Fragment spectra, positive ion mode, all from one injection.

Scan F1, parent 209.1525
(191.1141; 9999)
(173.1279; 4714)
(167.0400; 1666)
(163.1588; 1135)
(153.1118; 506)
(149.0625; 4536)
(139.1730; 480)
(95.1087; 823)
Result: The ion is C13H21O2+. A better scan would help confirm this. Some main peaks are unassigned, so the spectrum may be mixed. RT 29.0 min.

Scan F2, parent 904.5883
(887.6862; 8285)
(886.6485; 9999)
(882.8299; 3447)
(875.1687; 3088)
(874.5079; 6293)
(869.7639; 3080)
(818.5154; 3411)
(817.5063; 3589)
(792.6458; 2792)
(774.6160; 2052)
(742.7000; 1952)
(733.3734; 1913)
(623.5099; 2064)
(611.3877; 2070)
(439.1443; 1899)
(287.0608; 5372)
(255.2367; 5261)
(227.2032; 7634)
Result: Tentative composition C47H87NO13P+. Some main peaks are unassigned, so the spectrum may be mixed. RT 28.9 min.

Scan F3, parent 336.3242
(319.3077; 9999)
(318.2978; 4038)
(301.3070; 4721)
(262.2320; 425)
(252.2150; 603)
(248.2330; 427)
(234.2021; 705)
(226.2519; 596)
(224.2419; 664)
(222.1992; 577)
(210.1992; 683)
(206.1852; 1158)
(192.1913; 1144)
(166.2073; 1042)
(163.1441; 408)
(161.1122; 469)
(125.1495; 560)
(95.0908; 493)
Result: The ion is C22H42NO+. A better scan would help confirm this. RT 29.6 min.

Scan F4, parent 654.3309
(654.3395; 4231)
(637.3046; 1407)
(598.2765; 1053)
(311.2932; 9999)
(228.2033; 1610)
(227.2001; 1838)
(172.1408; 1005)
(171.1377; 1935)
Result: Losses from the precursor: NH3 to 637.3046. Small ions: 171.1377 C10H19O2+. RT 28.4 min.

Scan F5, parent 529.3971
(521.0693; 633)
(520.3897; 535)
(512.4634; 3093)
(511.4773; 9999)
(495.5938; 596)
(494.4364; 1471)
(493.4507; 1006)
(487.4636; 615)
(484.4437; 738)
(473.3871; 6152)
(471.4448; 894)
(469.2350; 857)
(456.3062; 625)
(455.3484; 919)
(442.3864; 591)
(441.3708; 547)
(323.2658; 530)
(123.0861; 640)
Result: Tentative composition C32H53N2O4+. A better scan would help confirm this. RT 28.6 min.

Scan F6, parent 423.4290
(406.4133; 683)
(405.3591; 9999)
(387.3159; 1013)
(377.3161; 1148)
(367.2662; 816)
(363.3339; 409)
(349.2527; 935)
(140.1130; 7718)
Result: Tentative composition C27H55N2O+. A better scan would help confirm this. Some main peaks are unassigned, so the spectrum may be mixed. RT 28.8 min.

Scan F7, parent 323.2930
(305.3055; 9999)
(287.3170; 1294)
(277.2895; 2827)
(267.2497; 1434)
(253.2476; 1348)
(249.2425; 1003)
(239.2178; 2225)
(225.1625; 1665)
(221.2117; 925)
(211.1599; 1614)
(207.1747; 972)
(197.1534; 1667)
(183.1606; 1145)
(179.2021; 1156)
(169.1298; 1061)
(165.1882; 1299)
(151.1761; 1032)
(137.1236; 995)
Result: The ion is C21H39O2+. A better scan would help confirm this. Some main peaks are unassigned, so the spectrum may be mixed. RT 29.3 min.

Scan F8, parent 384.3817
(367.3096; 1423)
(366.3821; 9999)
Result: The ion is C24H50NO2+. Some main peaks are unassigned, so the spectrum may be mixed. RT 29.1 min.

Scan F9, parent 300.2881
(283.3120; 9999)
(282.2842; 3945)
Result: The ion is C18H38NO2+. Some main peaks are unassigned, so the spectrum may be mixed. RT 29.1 min.

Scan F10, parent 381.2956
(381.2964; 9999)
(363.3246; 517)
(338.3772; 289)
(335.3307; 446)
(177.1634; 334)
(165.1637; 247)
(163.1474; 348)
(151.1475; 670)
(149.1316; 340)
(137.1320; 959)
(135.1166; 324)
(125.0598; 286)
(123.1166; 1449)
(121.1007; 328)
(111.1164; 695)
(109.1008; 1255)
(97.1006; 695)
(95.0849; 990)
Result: Tentative composition C21H42NaO4+. (p = 0.78). RT 29.3 min.
Peaks:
m/z 381.2964 C21H42NaO4+ precursor
m/z 177.1634 C13H21+
m/z 165.1637 C12H21+
m/z 163.1474 C12H19+
m/z 151.1475 C11H19+
m/z 149.1316 C11H17+
m/z 137.1320 C10H17+
m/z 135.1166 C10H15+
m/z 125.0598 C7H9O2+
m/z 123.1166 C9H15+
m/z 121.1007 C9H13+
m/z 111.1164 C8H15+
m/z 109.1008 C8H13+
m/z 97.1006 C7H13+
m/z 95.0849 C7H11+

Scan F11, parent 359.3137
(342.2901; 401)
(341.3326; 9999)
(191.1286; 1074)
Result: The ion is C21H43O4+. A better scan would help confirm this. Some main peaks are unassigned, so the spectrum may be mixed. RT 28.5 min.

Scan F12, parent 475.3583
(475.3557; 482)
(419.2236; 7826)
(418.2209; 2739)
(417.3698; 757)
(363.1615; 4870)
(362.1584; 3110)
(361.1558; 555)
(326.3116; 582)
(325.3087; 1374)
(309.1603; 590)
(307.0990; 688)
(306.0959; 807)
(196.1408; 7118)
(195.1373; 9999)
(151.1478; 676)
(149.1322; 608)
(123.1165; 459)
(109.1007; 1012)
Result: Small ions: 151.1478 C11H19+, 149.1322 C11H17+, 109.1007 C8H13+. RT 29.5 min.

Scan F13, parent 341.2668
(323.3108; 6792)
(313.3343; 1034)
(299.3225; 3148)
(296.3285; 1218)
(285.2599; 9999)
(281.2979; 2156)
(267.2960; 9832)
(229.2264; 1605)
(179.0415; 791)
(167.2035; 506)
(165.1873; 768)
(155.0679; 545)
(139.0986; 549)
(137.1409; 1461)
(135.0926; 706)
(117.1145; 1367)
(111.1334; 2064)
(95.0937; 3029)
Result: Tentative composition C20H37O4+. A better scan would help confirm this. RT 29.0 min.

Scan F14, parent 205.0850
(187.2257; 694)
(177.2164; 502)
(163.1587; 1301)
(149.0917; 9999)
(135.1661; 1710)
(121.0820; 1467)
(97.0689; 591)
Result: The ion is C12H13O3+. A better scan would help confirm this. Some main peaks are unassigned, so the spectrum may be mixed. RT 29.1 min.

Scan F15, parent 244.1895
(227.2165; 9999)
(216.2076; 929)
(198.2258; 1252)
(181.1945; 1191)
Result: Tentative composition C13H26NO3+. Some main peaks are unassigned, so the spectrum may be mixed. RT 28.9 min.

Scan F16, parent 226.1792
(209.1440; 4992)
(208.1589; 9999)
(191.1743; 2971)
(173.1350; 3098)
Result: The ion is C13H24NO2+. A better scan would help confirm this. Some main peaks are unassigned, so the spectrum may be mixed. RT 28.8 min.

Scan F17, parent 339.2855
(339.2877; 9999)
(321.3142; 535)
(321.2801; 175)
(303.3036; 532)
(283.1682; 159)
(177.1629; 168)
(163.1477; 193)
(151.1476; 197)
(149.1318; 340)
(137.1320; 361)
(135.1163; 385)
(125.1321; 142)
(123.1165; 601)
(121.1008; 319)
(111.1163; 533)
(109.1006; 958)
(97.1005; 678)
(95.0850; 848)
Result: Small ions: 137.1320 C10H17+, 135.1163 C10H15+, 125.1321 C9H17+, 123.1165 C9H15+, 121.1008 C9H13+, 111.1163 C8H15+, 109.1006 C8H13+, 97.1005 C7H13+, 95.0850 C7H11+. RT 29.6 min.

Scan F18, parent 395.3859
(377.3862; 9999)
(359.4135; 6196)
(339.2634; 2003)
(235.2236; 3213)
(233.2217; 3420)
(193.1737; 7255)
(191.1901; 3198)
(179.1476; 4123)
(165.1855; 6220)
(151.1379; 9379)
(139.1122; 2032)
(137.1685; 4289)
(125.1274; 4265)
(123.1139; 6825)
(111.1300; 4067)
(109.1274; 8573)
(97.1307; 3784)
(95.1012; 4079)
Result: The ion is C26H51O2+. A better scan would help confirm this. Some main peaks are unassigned, so the spectrum may be mixed. RT 29.0 min.

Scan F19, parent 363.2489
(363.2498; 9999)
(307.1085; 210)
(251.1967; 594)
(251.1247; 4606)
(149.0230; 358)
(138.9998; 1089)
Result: [M+Na]+ of C20H36O4; best candidate, uncertain: Bis(2-ethylhexyl), CCCCC(CC)COC(=O)C=CC(=O)OCC(CC)CCCC. Class: Fatty Acyls. (p = 0.50). RT 29.2 min.
Peaks:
m/z 363.2498 C20H36NaO4+ precursor
m/z 251.1967 C14H28NaO2+
m/z 251.1247 C12H20NaO4+
m/z 138.9998 C4H4NaO4+
Ranked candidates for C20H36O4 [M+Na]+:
Bis(2-ethylhexyl), CCCCC(CC)COC(=O)C=CC(=O)OCC(CC)CCCC, p=50%
2-Butenedioic acid (2Z)-, dioctyl ester, CCCCCCCCOC(=O)C=CC(=O)OCCCCCCCC, p=7%
bis(6-methylheptyl) (Z)-but-2-enedioate, CC(C)CCCCCOC(=O)C=CC(=O)OCCCCCC(C)C, p=3%
something else, p=40%

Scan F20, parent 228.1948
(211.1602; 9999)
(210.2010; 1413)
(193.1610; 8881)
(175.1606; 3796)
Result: The ion is C13H26NO2+. A better scan would help confirm this. Some main peaks are unassigned, so the spectrum may be mixed. RT 28.5 min.

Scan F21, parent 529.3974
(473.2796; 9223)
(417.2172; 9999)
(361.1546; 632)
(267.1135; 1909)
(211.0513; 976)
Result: Tentative composition C32H53N2O4+. Another ion of the same compound would help confirm this. Some main peaks are unassigned, so the spectrum may be mixed. RT 29.6 min.

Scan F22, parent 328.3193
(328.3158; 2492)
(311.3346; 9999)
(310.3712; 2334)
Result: Tentative composition C20H42NO2+. Some main peaks are unassigned, so the spectrum may be mixed. RT 28.7 min.

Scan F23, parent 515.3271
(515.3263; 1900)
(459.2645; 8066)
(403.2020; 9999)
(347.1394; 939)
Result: Likely formula C31H47O4P ([M+H]+, ion C31H48O4P+). A better scan would help confirm this. (p = 0.78). RT 29.1 min.
Peaks:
m/z 515.3263 C31H48O4P+ precursor
m/z 459.2645 C27H40O4P+ (C4H8 lost)
m/z 403.2020 C23H32O4P+
m/z 347.1394 C19H24O4P+

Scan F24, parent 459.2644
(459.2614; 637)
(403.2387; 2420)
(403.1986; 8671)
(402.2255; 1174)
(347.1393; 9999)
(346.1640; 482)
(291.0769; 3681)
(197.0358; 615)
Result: Ranked ion formulas (unconfirmed): C29H35N2O3+ (score 0.22, explains 78%). RT 29.4 min.

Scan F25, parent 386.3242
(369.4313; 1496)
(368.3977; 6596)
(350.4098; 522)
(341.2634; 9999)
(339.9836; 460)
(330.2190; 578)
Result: Tentative composition C22H44NO4+. A better scan would help confirm this. Some main peaks are unassigned, so the spectrum may be mixed. RT 29.3 min.

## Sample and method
Sample origin: Homo sapiens
Acquired on: LTQ Orbitrap Velos
Method: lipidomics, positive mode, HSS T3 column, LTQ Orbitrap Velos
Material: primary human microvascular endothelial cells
Extract: MPLEx chloroform phase (lipids)
Treatment: icMERS-CoV infection
Time: 0 h
Title: Primary human microvascular endothelial cells lipidome response to an icMERS (GNPS)
Accession: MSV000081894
